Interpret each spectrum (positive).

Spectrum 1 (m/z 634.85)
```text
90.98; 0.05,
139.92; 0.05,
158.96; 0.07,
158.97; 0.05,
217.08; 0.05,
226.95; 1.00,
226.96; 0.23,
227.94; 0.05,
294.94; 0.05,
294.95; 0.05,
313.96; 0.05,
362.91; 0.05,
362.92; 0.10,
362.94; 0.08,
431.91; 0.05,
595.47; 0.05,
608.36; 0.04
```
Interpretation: Reads as inorganic or metal-containing ion. Retention 990 s.

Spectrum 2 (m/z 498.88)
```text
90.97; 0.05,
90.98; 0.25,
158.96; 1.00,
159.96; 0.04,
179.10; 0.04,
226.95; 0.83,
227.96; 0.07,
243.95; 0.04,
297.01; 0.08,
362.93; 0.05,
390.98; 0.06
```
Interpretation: Reads as inorganic or metal-containing ion. Retention 991 s.

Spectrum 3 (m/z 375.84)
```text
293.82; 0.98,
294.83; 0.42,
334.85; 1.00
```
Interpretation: Reads as inorganic or metal-containing ion. Retention 995 s.

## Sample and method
Source given for the study: cover crops
Preparation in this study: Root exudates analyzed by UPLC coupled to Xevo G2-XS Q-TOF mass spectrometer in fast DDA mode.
Material: root exudate
Study: CoverCrop RootExudates LCMS/MS DDA
MassIVE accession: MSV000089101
